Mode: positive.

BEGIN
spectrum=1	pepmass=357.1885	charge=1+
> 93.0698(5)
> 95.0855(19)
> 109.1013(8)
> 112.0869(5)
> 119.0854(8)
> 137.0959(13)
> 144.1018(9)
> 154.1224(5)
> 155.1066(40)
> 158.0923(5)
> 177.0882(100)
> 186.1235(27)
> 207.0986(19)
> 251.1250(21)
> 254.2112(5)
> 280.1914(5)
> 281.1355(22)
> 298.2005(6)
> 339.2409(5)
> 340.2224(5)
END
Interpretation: Fragments with one fitting formula: 155.1066 C9H15O2+, 144.1018 C7H14NO2+, 137.0959 C9H13O+, 119.0854 C9H11+, 109.1013 C8H13+, 95.0855 C7H11+, 93.0698 C7H9+. Tentative formulas, best first: C16H30NaO7+ (64% of fragment height). It comes off at 206 s.

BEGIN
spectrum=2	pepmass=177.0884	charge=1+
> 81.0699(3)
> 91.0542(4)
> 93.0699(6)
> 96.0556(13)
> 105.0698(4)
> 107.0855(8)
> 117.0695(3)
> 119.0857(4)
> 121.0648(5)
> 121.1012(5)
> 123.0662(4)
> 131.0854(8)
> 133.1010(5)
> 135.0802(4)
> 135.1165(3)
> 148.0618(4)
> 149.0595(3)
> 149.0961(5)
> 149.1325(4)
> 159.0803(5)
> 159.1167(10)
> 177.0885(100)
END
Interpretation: Ion formula probably C9H14NaO2+. This ion alone may not settle the call. It comes off at 205 s.

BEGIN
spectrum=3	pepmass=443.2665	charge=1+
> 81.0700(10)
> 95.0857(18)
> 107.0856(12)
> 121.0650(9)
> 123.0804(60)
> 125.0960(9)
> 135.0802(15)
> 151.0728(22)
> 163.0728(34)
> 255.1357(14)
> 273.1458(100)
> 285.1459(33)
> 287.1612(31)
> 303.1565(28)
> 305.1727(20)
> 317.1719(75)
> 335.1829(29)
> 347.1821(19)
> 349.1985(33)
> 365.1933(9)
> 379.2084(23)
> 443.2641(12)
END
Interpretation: Fragments with one fitting formula: 121.0650 C8H9O+, 107.0856 C8H11+, 95.0857 C7H11+, 81.0700 C6H9+. It comes off at 231 s.

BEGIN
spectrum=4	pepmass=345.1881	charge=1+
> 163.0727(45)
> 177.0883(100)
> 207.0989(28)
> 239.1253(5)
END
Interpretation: Not annotated. It comes off at 235 s.

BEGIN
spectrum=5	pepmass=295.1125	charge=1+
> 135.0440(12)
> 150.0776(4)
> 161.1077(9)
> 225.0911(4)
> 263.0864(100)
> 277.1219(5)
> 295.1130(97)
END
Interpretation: Neutral losses: CH4O to 263.0864. Fragments with one fitting formula: 161.1077 C10H13N2+. It comes off at 101 s.

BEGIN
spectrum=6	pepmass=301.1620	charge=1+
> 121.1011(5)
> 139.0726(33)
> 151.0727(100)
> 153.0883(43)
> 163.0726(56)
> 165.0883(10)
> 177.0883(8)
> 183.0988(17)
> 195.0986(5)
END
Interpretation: Not annotated. It comes off at 179 s.

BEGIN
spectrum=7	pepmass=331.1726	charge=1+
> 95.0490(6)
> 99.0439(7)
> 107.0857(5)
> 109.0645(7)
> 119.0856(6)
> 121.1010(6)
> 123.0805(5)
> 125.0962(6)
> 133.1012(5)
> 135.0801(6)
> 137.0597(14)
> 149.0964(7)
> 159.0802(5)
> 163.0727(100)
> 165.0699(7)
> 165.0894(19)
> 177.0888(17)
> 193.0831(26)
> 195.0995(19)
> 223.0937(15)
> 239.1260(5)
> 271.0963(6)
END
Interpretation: Fragments with one fitting formula: 149.0964 C10H13O+, 133.1012 C10H13+, 119.0856 C9H11+, 109.0645 C7H9O+, 107.0857 C8H11+, 99.0439 C5H7O2+, 95.0490 C6H7O+. Tentative formulas, best first: C14H28NaO7+ (77% of fragment height). It comes off at 195 s.

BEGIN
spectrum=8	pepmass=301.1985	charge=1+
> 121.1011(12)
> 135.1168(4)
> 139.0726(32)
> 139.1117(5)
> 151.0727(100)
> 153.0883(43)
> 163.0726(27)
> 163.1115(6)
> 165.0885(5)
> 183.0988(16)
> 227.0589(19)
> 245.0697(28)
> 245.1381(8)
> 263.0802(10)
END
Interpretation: No confident match or formula. It comes off at 180 s.

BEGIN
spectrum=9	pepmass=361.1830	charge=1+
> 163.0728(34) C6H7N6+
> 167.0692(6)
> 177.0539(8)
> 177.0883(100) C7H9N6+
> 181.0495(7) C9H9O4+
> 207.0990(9)
> 209.0789(6)
> 209.1135(5) C7H17N2O5+
> 221.0781(24)
> 239.0886(5)
> 253.1049(16) C11H15N3O4+•
> 297.1300(13) C11H17N6O4+ (C2H8O2 lost)
> 315.1414(4) C11H19N6O5+ (C2H6O lost)
END
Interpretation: Ion formula probably C13H25N6O6+. Estimated probability 0.58. It comes off at 197 s.
Ranked candidates for C13H24N6O6 [M+H]+: COCN(COC)c1nc(N(C=O)CO)nc(N(COC)COC)n1 (0.29) | COCN(O)c1nc(N(COC)COC)nc(N(COC)C(C)=O)n1 (0.10) | not listed (0.61)

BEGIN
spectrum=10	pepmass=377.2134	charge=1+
> 79.0544(14) C6H7+
> 81.0701(15) C6H9+
> 83.0857(19) C6H11+
> 95.0856(11) C7H11+
> 97.1012(57) C7H13+
> 99.0440(12) C5H7O2+
> 107.0854(33) C8H11+
> 109.0648(11) C7H9O+
> 109.1010(12) C8H13+
> 119.0855(10) C9H11+
> 121.1013(10)
> 125.0595(10) C7H9O2+
> 125.0960(69)
> 135.0806(11)
> 143.1061(18) C8H15O2+
> 149.0961(13) C10H13O+
> 163.0727(35) C6H7N6+
> 177.0883(100) C7H9N6+
> 207.0990(61) C8H11N6O+
> 217.1434(56)
> 283.1509(12) C11H19N6O3+ (C3H10O3 lost)
> 359.2488(17)
END
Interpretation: Likely COCN(CO)c1nc(N(COC)COC)nc(N(COC)COC)n1 or a close isomer (C14H28N6O6, [M+H]+). Estimated probability 0.75. It comes off at 236 s.
Ranked candidates for C14H28N6O6 [M+H]+: COCN(CO)c1nc(N(COC)COC)nc(N(COC)COC)n1 (0.43) | not listed (0.57)

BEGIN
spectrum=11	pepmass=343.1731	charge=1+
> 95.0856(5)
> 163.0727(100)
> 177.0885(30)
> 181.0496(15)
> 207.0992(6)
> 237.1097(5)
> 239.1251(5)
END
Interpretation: Tentative formulas, best first: C15H28NaO7+ (100% of fragment height). It comes off at 224 s.

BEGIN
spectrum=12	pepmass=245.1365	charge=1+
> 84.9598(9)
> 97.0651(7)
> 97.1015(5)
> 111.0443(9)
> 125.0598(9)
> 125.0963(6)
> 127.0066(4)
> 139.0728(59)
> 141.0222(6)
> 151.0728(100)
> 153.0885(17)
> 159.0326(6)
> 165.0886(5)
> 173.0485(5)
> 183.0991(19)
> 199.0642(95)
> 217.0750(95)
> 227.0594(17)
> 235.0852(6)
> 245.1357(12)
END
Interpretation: Fragments with one fitting formula: 125.0598 C7H9O2+. It comes off at 51 s.

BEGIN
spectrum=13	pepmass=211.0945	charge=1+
> 99.0440(5) C5H7O2+
> 179.0677(100) C8H12NaO3+ (CH4O lost)
> 193.0849(7)
> 211.0943(23) C9H16NaO4+ precursor
END
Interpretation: Ion formula probably C9H16NaO4+. This scan alone may not settle the call. Estimated probability 0.75. It comes off at 98 s.

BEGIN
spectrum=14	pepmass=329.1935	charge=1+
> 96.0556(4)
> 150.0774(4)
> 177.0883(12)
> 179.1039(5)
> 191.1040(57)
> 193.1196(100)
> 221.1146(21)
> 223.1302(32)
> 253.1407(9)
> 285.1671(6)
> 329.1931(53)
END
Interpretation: No confident match or formula. It comes off at 235 s.

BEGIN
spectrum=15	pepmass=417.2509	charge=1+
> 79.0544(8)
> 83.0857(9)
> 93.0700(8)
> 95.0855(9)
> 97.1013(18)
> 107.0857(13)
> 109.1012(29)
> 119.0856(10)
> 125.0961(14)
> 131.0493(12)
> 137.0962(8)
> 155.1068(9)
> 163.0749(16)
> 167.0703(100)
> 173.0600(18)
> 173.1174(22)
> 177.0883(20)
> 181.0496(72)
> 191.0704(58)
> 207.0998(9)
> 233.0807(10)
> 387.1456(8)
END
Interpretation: Fragments with one fitting formula: 173.1174 C9H17O3+, 155.1068 C9H15O2+, 137.0962 C9H13O+, 119.0856 C9H11+, 109.1012 C8H13+, 107.0857 C8H11+, 97.1013 C7H13+, 95.0855 C7H11+, 93.0700 C7H9+, 83.0857 C6H11+, 79.0544 C6H7+. It comes off at 237 s.

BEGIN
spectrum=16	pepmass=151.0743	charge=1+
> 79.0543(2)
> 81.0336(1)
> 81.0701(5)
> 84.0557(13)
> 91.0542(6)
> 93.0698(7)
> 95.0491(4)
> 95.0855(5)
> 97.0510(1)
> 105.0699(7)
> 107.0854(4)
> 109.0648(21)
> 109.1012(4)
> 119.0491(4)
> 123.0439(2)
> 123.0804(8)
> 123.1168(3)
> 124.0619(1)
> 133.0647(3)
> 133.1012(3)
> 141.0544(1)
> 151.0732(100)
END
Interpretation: Neutral losses: CH4O to 119.0491, C2H2O to 109.0648, CH2O2 to 105.0699, C2H4O2 to 91.0542. Fragments with one fitting formula: 123.0439 C7H7O2+, 109.0648 C7H9O+, 107.0854 C8H11+, 105.0699 C8H9+, 97.0510 C3H5N4+, 95.0855 C7H11+, 95.0491 C6H7O+, 93.0698 C7H9+, 91.0542 C7H7+, 84.0557 C3H6N3+, 81.0701 C6H9+, 81.0336 C5H5O+, 79.0543 C6H7+. It comes off at 170 s.

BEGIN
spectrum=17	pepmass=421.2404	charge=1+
> 81.0700(12) C6H9+
> 83.0492(12) C5H7O+
> 93.0700(8) C7H9+
> 95.0854(13) C7H11+
> 99.0439(13) C5H7O2+
> 101.0598(25) C5H9O2+
> 107.0854(10) C8H11+
> 109.0645(13) C7H9O+
> 109.1011(12) C8H13+
> 119.0854(11) C9H11+
> 123.0806(14)
> 135.0802(10)
> 137.0598(20) C8H9O2+
> 147.0791(9)
> 151.0388(100) C8H7O3+
> 151.0748(13) C9H11O2+
> 177.0883(58)
> 179.0703(87) C10H11O3+
> 207.0988(28)
> 225.1120(20) C12H17O4+
> 229.1429(11) C12H21O4+
> 230.1472(10)
END
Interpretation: Ion formula probably C18H38NaO9+. This ion alone may not settle the call. Estimated probability 0.71. It comes off at 206 s.

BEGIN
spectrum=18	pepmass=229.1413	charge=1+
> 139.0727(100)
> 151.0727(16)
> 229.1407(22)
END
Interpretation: Tentative formulas, best first: C10H22NaO4+ (73% of fragment height). It comes off at 60 s.

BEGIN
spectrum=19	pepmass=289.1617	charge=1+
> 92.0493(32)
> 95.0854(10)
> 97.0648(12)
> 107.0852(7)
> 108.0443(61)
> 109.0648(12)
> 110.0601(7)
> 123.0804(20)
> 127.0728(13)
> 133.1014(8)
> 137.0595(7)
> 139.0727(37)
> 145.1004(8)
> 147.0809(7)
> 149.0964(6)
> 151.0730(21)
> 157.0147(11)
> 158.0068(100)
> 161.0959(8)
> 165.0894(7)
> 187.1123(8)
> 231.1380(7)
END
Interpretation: Fragments with one fitting formula: 149.0964 C10H13O+, 133.1014 C10H13+, 110.0601 C6H8NO+, 109.0648 C7H9O+, 108.0443 C6H6NO+, 107.0852 C8H11+, 97.0648 C6H9O+, 95.0854 C7H11+, 92.0493 C6H6N+. It comes off at 166 s.

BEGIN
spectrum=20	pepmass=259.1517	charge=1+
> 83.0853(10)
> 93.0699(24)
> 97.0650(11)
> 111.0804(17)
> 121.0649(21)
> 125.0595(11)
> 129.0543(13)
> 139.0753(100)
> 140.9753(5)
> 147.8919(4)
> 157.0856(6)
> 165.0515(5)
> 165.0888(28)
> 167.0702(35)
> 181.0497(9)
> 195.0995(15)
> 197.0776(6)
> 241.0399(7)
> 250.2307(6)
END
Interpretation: Fragments with one fitting formula: 93.0699 C7H9+, 83.0853 C6H11+. It comes off at 90 s.

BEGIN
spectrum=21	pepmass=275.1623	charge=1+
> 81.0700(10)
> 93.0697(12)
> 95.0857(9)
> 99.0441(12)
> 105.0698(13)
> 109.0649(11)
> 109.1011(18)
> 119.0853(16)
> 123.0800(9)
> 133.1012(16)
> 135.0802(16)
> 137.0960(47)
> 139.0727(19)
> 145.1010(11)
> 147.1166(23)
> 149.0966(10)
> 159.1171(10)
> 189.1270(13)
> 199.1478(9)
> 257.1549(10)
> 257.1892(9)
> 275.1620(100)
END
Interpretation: Fragments with one fitting formula: 149.0966 C10H13O+, 147.1166 C11H15+, 145.1010 C11H13+, 137.0960 C9H13O+, 133.1012 C10H13+, 119.0853 C9H11+, 109.1011 C8H13+, 109.0649 C7H9O+, 105.0698 C8H9+, 99.0441 C5H7O2+, 95.0857 C7H11+, 93.0697 C7H9+, 81.0700 C6H9+. Tentative formulas, best first: C15H24NaO3+ (96% of fragment height). It comes off at 191 s.

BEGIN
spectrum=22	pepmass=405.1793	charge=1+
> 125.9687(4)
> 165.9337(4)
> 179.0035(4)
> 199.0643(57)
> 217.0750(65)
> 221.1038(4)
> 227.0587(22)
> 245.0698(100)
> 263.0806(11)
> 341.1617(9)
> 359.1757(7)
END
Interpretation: Tentative formulas, best first: C16H29N4O6S+ (91% of fragment height). It comes off at 55 s.

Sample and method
Study organism: Homo sapiens
Mass spectrometer: Q Exactive
Material: surface swab
Extract: ethanol
Setting: house
Data set: Homechem LCMS data
Tags: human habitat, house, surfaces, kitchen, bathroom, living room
